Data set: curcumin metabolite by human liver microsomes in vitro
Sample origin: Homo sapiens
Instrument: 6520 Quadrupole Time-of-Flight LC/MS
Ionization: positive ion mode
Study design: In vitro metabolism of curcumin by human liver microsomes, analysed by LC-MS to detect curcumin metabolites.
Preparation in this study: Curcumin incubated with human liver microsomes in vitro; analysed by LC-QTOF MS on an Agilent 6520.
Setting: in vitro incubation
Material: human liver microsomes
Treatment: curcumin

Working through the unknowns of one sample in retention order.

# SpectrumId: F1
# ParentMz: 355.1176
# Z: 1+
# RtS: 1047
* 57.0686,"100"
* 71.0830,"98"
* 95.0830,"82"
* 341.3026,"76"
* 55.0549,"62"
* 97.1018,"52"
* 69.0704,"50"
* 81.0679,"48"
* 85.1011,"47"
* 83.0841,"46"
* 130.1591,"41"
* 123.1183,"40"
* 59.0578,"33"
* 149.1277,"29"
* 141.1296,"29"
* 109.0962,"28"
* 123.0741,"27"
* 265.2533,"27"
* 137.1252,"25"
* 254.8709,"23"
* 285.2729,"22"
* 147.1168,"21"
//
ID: By mass alone: 149.1277 C6H17N2O2+, 147.1168 C11H15+, 130.1591 C8H20N+, 97.1018 C7H13+, 85.1011 C6H13+, 69.0704 C5H9+, 55.0549 C4H7+.

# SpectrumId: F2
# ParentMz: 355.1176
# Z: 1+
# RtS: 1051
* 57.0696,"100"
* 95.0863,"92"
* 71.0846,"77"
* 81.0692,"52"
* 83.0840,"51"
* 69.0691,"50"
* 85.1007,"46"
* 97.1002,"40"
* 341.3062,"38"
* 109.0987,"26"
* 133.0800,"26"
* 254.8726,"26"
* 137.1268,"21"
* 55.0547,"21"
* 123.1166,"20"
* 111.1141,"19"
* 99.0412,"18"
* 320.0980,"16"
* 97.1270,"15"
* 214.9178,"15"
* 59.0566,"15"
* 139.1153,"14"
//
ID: Ion formula probably C20H19O6+.

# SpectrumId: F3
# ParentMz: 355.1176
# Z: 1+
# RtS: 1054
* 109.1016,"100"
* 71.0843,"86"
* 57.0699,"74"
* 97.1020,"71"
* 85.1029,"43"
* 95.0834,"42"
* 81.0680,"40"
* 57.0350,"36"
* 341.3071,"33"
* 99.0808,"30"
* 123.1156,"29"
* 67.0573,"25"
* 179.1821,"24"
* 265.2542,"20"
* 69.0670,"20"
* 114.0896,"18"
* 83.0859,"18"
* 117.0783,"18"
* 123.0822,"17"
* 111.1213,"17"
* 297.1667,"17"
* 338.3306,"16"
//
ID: Ion formula probably C20H19O6+. Much of the strong signal is not assigned to this ion.

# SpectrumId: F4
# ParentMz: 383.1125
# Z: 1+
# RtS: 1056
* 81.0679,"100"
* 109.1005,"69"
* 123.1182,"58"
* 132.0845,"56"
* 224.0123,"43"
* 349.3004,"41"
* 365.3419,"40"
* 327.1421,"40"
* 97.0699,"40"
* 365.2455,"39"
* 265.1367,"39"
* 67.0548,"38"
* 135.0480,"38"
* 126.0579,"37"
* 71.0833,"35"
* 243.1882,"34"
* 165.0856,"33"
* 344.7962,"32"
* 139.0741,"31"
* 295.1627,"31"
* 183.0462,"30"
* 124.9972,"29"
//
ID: By mass alone: 109.1005 C8H13+, 67.0548 C5H7+.

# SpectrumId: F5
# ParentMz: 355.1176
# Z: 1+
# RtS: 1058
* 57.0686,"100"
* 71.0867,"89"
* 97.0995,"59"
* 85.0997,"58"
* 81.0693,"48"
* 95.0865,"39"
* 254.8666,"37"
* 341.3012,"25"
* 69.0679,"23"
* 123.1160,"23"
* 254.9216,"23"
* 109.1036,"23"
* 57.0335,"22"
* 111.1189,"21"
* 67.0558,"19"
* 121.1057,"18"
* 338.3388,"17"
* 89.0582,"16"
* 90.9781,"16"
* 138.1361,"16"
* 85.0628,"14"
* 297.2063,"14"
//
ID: By mass alone: 123.1160 C9H15+, 81.0693 C6H9+, 57.0335 C3H5O+.

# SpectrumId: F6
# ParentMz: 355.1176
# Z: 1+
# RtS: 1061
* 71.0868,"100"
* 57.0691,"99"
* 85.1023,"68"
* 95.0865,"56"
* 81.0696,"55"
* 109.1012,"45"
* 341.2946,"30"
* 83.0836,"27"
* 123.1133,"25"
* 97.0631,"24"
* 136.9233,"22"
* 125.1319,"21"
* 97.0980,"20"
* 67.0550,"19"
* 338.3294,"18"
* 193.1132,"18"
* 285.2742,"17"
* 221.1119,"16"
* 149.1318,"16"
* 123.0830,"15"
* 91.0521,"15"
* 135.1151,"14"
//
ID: By mass alone: 149.1318 C11H17+, 125.1319 C9H17+, 109.1012 C8H13+, 81.0696 C6H9+, 67.0550 C5H7+, 57.0691 C4H9+.

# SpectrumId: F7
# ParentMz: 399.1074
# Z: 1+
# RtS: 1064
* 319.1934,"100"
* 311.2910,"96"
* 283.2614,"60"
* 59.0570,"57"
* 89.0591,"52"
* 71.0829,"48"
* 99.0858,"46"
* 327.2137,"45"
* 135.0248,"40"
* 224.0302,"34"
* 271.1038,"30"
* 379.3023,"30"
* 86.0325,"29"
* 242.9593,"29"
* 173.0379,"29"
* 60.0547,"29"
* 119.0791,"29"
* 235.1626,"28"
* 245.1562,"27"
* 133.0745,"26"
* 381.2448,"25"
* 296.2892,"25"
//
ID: By mass alone: 89.0591 C4H9O2+.

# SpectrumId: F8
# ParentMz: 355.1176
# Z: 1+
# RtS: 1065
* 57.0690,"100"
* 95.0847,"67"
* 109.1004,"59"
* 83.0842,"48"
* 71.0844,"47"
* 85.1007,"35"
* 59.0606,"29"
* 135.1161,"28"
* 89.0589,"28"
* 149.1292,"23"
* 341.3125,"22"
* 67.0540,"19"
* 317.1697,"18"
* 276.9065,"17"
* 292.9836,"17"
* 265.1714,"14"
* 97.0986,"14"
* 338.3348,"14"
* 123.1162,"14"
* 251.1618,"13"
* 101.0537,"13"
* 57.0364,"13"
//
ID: Ion formula probably C20H19O6+.

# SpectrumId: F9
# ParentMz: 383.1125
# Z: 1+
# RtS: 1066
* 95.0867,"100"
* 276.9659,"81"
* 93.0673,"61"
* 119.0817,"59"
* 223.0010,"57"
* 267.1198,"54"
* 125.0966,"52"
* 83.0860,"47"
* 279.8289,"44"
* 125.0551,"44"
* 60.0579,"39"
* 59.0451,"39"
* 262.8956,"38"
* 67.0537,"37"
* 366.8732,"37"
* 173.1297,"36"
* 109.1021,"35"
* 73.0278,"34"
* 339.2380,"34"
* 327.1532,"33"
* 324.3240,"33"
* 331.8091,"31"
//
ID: By mass alone: 125.0966 C8H13O+, 83.0860 C6H11+, 73.0278 C3H5O2+, 67.0537 C5H7+.

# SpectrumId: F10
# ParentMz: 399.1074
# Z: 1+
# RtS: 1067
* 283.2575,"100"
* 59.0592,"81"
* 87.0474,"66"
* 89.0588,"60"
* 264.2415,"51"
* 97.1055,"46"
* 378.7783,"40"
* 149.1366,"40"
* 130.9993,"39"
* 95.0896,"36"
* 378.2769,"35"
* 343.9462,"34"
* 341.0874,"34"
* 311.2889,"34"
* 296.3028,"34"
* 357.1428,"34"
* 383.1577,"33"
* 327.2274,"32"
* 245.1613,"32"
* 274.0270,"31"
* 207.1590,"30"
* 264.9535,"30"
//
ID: By mass alone: 89.0588 C4H9O2+, 59.0592 C2H7N2+.

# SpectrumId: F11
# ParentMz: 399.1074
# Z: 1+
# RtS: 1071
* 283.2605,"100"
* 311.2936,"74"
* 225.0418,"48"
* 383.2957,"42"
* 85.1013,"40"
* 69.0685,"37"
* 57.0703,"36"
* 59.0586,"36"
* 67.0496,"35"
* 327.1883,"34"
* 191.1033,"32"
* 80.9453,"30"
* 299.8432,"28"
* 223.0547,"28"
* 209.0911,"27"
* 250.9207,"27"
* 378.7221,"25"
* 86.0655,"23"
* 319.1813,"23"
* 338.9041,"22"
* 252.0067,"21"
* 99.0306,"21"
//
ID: By mass alone: 85.1013 C6H13+, 57.0703 C4H9+.

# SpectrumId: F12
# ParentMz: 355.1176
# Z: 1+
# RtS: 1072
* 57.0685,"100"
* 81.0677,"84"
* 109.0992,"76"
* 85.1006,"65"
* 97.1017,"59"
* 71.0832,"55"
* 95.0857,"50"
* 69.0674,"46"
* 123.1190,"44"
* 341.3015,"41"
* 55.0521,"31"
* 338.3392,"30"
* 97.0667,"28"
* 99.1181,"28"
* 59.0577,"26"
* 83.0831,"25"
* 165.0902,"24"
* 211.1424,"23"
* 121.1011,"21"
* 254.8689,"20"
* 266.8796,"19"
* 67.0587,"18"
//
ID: By mass alone: 121.1011 C9H13+, 97.1017 C7H13+, 95.0857 C7H11+, 85.1006 C6H13+.

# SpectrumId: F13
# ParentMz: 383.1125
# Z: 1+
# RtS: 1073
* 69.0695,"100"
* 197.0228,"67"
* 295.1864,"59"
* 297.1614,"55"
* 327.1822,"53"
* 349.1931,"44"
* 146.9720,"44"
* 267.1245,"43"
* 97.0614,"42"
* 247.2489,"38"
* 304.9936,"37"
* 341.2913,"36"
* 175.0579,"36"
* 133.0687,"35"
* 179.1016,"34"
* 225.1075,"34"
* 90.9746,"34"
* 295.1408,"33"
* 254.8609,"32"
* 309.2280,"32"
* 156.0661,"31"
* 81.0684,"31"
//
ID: Ion formula probably C21H19O7+. Much of the strong signal is not assigned to this ion.

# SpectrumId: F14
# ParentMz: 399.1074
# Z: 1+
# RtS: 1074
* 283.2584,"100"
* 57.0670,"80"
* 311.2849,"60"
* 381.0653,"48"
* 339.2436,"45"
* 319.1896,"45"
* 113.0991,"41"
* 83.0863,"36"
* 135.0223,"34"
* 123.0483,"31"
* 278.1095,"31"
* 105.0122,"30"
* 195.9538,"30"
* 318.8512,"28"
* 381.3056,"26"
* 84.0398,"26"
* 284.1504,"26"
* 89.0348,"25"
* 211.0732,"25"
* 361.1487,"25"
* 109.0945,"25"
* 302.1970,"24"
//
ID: By mass alone: 83.0863 C6H11+.

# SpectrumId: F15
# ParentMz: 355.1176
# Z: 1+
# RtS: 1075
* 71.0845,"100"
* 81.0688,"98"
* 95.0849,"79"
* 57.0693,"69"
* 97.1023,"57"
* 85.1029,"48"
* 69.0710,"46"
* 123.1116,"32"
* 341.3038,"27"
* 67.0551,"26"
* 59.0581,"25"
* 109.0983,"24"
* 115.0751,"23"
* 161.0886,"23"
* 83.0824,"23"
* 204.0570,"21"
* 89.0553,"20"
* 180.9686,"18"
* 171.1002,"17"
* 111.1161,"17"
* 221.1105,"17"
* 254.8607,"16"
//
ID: Ion formula probably C20H19O6+.

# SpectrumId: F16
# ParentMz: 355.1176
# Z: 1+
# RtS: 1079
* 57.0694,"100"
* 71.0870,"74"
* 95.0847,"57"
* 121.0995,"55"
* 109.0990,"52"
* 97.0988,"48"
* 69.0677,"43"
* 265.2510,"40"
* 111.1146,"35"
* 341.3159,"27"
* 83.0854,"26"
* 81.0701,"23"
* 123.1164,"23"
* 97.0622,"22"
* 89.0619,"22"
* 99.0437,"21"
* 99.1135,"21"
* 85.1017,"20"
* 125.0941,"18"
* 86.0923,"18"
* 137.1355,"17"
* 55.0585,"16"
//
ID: Ion formula probably C20H19O6+. Much of the strong signal is not assigned to this ion.

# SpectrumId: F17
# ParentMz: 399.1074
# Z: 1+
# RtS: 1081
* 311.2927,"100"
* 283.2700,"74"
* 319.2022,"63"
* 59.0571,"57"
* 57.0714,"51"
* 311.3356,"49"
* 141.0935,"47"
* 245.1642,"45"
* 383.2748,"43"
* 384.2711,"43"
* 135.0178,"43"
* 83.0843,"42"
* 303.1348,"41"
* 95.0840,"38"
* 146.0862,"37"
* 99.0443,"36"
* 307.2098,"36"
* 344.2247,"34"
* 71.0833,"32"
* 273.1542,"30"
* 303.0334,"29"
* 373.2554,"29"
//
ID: By mass alone: 99.0443 C5H7O2+, 83.0843 C6H11+.

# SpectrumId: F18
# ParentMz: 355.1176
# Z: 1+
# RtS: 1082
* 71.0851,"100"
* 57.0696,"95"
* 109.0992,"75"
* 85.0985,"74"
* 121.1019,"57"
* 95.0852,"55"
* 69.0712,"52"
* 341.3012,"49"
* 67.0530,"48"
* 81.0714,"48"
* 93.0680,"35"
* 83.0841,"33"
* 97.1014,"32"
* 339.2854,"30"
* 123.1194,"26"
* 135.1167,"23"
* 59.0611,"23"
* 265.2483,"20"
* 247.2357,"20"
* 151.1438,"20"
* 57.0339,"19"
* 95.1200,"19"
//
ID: Ion formula probably C20H19O6+. Much of the strong signal is not assigned to this ion.

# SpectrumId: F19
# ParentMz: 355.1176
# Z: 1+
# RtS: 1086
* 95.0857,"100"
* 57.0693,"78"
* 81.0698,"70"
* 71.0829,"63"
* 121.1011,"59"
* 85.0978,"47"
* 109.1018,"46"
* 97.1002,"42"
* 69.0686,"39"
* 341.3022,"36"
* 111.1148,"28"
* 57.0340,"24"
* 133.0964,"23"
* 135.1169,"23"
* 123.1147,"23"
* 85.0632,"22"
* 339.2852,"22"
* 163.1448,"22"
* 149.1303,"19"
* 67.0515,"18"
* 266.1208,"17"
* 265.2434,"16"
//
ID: Ion formula probably C20H19O6+. Much of the strong signal is not assigned to this ion.

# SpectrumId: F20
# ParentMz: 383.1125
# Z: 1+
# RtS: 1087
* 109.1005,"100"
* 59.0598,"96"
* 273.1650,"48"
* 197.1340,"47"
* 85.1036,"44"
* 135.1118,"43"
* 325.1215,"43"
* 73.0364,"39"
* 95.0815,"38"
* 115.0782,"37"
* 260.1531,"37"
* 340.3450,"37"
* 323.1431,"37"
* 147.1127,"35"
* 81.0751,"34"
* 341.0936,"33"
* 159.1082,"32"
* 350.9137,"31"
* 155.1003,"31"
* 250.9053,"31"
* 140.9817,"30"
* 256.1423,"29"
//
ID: By mass alone: 135.1118 C5H15N2O2+, 109.1005 C8H13+, 59.0598 C2H7N2+.

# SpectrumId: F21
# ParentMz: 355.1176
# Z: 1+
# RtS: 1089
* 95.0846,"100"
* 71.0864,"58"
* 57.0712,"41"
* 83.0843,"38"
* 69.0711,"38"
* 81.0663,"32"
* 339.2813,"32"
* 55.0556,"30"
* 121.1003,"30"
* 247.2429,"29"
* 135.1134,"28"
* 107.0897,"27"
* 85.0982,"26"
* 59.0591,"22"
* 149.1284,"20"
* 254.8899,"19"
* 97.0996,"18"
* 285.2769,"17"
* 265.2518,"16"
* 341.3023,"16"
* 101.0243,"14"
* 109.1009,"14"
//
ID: By mass alone: 121.1003 C9H13+, 109.1009 C8H13+, 95.0846 C7H11+, 83.0843 C6H11+.

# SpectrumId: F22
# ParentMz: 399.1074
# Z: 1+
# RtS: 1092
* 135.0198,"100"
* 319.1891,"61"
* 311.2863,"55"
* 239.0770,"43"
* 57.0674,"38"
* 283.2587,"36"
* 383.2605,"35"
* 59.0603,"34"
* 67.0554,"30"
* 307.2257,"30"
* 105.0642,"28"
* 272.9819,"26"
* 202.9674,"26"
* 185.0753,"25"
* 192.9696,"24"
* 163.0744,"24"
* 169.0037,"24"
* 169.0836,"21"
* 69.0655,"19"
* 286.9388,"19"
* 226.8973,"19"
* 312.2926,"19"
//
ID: By mass alone: 59.0603 C2H7N2+.
